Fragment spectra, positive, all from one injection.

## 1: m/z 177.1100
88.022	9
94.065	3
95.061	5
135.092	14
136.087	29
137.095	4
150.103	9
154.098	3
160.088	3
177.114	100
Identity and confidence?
Unknown. Retention 654 s.

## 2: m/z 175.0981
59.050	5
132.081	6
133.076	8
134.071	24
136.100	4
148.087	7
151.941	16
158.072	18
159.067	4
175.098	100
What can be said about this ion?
Ion formula C9H11N4+; adduct and structure open. A better scan would help confirm this. (p = 0.98). Retention 594 s.
Assigned peaks: 175.098 = precursor | 159.067 = C8H7N4+ (CH4 lost) | 158.072 = C9H8N3+ (NH3 lost) | 148.087 = C8H10N3+ (HCN lost) | 134.071 = C7H8N3+ (C2H3N lost) | 133.076 = C8H9N2+ (CH2N2 lost)

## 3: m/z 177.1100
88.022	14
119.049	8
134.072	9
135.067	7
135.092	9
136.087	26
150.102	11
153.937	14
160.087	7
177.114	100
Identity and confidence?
Unassigned. Retention 556 s.

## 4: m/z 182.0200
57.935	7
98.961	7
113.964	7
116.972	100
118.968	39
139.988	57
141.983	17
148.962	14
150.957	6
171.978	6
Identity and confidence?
Likely inorganic or metal-containing ion. (p = 0.80). Retention 572 s.

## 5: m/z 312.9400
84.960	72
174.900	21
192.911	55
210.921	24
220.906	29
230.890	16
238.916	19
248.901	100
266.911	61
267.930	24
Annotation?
Likely inorganic or metal-containing ion. (p = 0.80). Retention 719 s.

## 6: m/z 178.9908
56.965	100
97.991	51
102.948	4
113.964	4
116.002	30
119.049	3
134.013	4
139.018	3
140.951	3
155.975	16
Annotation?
Likely inorganic or metal-containing ion. (p = 0.80). Retention 732 s.

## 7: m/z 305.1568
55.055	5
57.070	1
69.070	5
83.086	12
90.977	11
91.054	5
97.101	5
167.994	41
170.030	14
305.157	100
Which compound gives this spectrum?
Not annotated. Retention 706 s.

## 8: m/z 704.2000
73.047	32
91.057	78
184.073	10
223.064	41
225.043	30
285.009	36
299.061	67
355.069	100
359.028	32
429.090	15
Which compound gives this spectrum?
Likely siloxane background ion. (p = 0.95). Retention 542 s.

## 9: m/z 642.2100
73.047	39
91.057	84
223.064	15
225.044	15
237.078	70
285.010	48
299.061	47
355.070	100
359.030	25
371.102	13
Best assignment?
Likely siloxane background ion. (p = 0.95). Retention 585 s.

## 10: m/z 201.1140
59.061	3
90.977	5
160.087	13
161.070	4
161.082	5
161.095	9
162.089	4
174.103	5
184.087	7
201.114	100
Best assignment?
Best ion formula, uncertain: C11H13N4+. The call may need more than this one scan. (p = 0.68). Retention 707 s.
Assigned peaks: 201.114 = precursor | 184.087 = C11H10N3+ (NH3 lost) | 174.103 = C10H12N3+ (HCN lost) | 162.089 = C8H10N4+• | 161.095 = C9H11N3+• | 161.082 = C8H9N4+ (C3H4 lost) | 160.087 = C9H10N3+ (C2H3N lost) | 59.061 = C2H7N2+ (C9H6N2 lost)

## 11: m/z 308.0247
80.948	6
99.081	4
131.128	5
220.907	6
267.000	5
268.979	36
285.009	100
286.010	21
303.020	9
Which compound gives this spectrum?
Likely siloxane background ion. (p = 0.95). Retention 556 s.

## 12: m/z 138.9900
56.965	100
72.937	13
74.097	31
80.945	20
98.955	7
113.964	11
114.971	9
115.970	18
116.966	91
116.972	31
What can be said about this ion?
Likely inorganic or metal-containing ion. (p = 0.80). Retention 750 s.

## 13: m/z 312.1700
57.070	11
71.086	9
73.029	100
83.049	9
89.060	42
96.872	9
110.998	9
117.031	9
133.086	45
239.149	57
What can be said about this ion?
Unknown. Retention 570 s.

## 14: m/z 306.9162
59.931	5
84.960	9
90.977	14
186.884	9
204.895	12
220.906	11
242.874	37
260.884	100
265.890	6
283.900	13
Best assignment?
Likely inorganic or metal-containing ion. (p = 0.80). Retention 714 s.

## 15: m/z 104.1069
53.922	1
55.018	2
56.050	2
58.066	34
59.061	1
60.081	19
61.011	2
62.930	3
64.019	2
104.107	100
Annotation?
Likely Choline, C[N+](C)(C)CCO (C5H14NO, [M]+). Likely class: Organonitrogen compounds. (p = 0.75). Retention 537 s.
Assigned peaks: 104.107 = precursor | 60.081 = C3H10N+ protonated trimethylamine | 58.066 = C3H8N+ dimethyliminium | 56.050 = C3H6N+ (C2H8O lost)
Possible structures for C5H14NO [M]+ (probability): Choline, C[N+](C)(C)CCO 0.75 | other 0.25

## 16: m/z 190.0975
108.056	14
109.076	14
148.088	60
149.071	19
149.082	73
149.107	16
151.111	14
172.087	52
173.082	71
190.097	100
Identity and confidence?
Likely formula C10H11N3O ([M+H]+, ion C10H12N3O+). Retention 614 s.

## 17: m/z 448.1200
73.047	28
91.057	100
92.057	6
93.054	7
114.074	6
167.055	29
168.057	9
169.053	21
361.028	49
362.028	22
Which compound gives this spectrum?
Likely metal adduct ion. (p = 0.54). Retention 556 s.

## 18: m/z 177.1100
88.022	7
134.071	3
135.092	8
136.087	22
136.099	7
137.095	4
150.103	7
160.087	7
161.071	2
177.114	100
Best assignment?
No annotation. Retention 624 s.

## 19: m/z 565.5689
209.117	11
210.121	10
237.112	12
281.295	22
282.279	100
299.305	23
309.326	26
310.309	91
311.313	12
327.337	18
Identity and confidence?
[M+H]+ of C36H72N2O2; probably N-[2-(hexadecanoylamino)ethyl]octadecanamide, CCCCCCCCCCCCCCCCCC(=O)NCCNC(=O)CCCCCCCCCCCCCCC or a near isomer. Likely class: Fatty Acyls. (p = 0.73). Retention 634 s.
Assigned peaks: 327.337 = C20H43N2O+ | 310.309 = C20H40NO+ | 309.326 = C20H41N2+ | 299.305 = C18H39N2O+ | 282.279 = C18H36NO+ | 281.295 = C18H37N2+
Possible structures for C36H72N2O2 [M+H]+ (probability): N-[2-(hexadecanoylamino)ethyl]octadecanamide, CCCCCCCCCCCCCCCCCC(=O)NCCNC(=O)CCCCCCCCCCCCCCC 0.73 | other 0.27

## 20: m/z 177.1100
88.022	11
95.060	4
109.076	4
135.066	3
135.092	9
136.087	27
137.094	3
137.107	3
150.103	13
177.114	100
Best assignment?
Unknown. Retention 684 s.

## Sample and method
MS platform: Q Exactive
Sample metadata: method: C18 RP-UHPLC positive, Q Exactive; run type: blank
Title: cheese cultures - Jan 2018
